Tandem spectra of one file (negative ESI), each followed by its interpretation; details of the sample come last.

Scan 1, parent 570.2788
78.9590 ... 58 <O3P-> | 152.9978 ... 335 | 171.0078 ... 85 | 483.2458 ... 1000 <C23H41NaO7P->
Interpretation: A weak lead: LPS 20:2, C26H48NO9P, [M+Na-2H]-. Another ion of the same compound would help confirm this. Eluted at 228 s. Energy setting: 30.

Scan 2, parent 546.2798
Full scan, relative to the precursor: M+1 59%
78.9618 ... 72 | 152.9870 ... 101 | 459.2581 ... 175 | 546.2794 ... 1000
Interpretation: Composition C24H46NNaO9P-; not identified further. Another ion of the same compound would help confirm this. Eluted at 230 s. Energy setting: 30.

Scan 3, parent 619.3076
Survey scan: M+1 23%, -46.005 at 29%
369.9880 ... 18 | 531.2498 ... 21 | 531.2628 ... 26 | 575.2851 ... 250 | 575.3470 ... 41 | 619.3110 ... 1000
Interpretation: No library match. Tentative formulas, best first: C40H44FN2OS- (score 0.23, explains 88%). Eluted at 230 s. Energy setting: 30.

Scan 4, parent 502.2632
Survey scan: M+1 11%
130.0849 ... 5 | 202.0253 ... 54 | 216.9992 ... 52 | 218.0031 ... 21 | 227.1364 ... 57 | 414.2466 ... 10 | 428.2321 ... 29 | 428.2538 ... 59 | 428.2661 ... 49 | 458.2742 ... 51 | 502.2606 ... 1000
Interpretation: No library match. No formula scored well. Precursor loses CO2 to 458.2742, C2H2O3 to 428.2661. Eluted at 233 s. Energy setting: 30.

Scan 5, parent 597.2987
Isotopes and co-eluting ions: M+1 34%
152.9951 ... 29 <C3H6O5P-> | 241.0074 ... 30 | 281.2338 ... 11 | 281.2574 ... 25 | 315.0492 ... 15 | 417.2391 ... 44 <C21H38O6P-> | 553.3527 ... 25 | 597.3013 ... 1000 <C27H50O12P- precursor>
Interpretation: A weak lead: LPI 18:1, C27H51O12P, [M-H]-. Eluted at 235 s. Energy setting: 30.

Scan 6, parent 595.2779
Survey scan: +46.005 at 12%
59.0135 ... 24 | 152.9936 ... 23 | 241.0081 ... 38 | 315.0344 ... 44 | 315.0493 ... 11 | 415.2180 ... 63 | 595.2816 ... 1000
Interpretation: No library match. No formula scored well. Precursor loses C6H12O6 to 415.2180. Low-mass fragments fit 59.0135 C2H3O2-. Eluted at 236 s. Energy setting: 30.

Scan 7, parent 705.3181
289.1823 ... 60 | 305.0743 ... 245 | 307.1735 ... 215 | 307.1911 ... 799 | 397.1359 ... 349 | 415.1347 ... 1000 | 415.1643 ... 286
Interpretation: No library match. Tentative formulas, best first: C40H50O9P- (score 0.11, explains 100%). Eluted at 237 s. Energy setting: 30.

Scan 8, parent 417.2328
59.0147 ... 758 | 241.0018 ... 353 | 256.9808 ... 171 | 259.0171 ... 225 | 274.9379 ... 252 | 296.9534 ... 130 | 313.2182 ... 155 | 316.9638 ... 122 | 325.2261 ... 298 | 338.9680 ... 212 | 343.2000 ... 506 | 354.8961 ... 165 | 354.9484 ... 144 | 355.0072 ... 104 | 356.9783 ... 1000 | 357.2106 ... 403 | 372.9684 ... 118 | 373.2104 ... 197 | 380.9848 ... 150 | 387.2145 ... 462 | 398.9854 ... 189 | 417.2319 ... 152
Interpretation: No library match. No formula scored well. Precursor loses C2H4O2 to 357.2106. Low-mass fragments fit 59.0147 C2H3O2-. The spectrum may be mixed. Eluted at 240 s. Energy setting: 30.

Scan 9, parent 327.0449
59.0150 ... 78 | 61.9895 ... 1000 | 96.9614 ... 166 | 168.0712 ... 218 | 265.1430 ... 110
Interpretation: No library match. Tentative formulas, best first: C13H15N2O4S2- (score 0.20, explains 87%). Low-mass fragments fit 59.0150 C2H3O2-. Eluted at 243 s. Energy setting: 30.

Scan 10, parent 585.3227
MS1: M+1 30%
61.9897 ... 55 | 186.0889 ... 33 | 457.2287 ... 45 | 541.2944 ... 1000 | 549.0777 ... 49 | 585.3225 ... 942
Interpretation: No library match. No formula scored well. Eluted at 245 s. Energy setting: 30.

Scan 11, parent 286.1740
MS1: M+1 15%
59.0145 ... 1000 <C2H3O2-> | 61.9908 ... 64
Interpretation: Ion C13H24N3O4-, likely [M-H]- of C13H25N3O4; structure open. This scan alone may not settle the call. Eluted at 246 s. Energy setting: 30.

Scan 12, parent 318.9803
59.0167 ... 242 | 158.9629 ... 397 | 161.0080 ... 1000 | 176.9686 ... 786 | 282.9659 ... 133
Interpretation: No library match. Tentative formulas, best first: C10H5F2N2O6S- (score 0.35, explains 89%). Eluted at 251 s. Energy setting: 30.

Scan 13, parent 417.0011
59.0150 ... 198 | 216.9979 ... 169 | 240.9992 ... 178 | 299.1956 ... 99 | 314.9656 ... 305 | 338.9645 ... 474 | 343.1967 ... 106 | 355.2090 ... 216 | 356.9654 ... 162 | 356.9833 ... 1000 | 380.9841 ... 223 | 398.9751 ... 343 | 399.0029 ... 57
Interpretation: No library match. No formula scored well. Precursor loses C2H4O2 to 356.9833. Low-mass fragments fit 59.0150 C2H3O2-. The spectrum may be mixed. Eluted at 252 s. Energy setting: 30.

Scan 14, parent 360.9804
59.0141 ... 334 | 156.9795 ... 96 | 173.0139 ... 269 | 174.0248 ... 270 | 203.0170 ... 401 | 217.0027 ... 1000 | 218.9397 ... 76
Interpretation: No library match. Tentative formulas, best first: C13H11Cl2N2O4S- (score 0.10, explains 100%). Low-mass fragments fit 59.0141 C2H3O2-. Eluted at 254 s. Energy setting: 30.

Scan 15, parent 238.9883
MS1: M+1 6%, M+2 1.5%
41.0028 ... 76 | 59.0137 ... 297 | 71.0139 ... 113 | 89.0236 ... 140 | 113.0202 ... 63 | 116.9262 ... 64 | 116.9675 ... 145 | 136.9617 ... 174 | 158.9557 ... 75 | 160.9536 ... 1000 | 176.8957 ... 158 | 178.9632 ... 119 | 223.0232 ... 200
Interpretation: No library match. No formula scored well. Low-mass fragments fit 71.0139 C3H3O2-, 59.0137 C2H3O2-, 41.0028 C2HO-. Eluted at 254 s. Energy setting: 30.

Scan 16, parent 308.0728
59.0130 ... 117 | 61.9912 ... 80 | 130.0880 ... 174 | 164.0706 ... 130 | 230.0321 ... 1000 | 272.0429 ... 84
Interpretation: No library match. Tentative formulas, best first: C9H14N3O9- (score 0.20, explains 79%). Low-mass fragments fit 59.0130 C2H3O2-. Eluted at 256 s. Energy setting: 30.

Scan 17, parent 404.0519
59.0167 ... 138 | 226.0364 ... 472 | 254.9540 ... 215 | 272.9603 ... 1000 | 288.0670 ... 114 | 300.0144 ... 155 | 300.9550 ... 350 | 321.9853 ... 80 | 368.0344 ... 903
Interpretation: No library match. Tentative formulas, best first: C15H13F3N3O5S- (score 0.21, explains 100%). Precursor loses 2 H2O to 368.0344. Eluted at 257 s. Energy setting: 30.

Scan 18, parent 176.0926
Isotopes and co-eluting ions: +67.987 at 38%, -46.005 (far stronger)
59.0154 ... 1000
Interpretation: Composition C7H14NO4-; not identified further. Another ion of the same compound would help confirm this. Some main peaks are unassigned, so the spectrum may be mixed. Eluted at 259 s. Energy setting: 30.

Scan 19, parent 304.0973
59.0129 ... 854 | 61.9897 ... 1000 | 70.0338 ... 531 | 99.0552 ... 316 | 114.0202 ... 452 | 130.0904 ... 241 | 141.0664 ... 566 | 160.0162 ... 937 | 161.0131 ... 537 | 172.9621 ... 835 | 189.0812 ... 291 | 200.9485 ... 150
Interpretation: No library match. No formula scored well. Low-mass fragments fit 114.0202 C4H4NO3-, 59.0129 C2H3O2-. The spectrum may be mixed. Eluted at 259 s. Energy setting: 30.

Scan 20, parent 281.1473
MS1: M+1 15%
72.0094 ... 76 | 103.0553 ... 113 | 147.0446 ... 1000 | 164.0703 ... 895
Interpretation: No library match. Tentative formulas, best first: C14H21N2O4- (score 0.45, explains 96%). Low-mass fragments fit 72.0094 C2H2NO2-. Eluted at 260 s. Energy setting: 30.

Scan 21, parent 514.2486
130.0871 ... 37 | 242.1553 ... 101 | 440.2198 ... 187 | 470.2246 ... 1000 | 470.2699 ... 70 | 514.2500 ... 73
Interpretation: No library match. Tentative formulas, best first: C25H42NO6P2- (score 0.17, explains 100%). The spectrum may be mixed. Eluted at 265 s. Energy setting: 30.

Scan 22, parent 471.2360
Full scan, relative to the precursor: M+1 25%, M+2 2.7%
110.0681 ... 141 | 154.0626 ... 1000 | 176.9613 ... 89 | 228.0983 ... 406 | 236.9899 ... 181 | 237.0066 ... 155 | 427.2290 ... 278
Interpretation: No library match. Tentative formulas, best first: C19H41N2O7P2- (score 0.10, explains 90%). Eluted at 266 s. Energy setting: 30.

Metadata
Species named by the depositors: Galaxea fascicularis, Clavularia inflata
Instrument: ABI Sciex 6600 TripleTOF
Study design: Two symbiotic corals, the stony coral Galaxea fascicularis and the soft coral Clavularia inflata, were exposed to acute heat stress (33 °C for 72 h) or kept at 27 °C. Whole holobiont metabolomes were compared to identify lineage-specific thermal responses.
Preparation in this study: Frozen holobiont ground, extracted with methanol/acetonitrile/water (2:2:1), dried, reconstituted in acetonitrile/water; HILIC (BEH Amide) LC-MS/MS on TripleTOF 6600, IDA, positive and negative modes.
Run details: treatment: heat stress (33 °C); material: whole coral holobiont; method: HILIC, negative mode; time: 72 h
Study: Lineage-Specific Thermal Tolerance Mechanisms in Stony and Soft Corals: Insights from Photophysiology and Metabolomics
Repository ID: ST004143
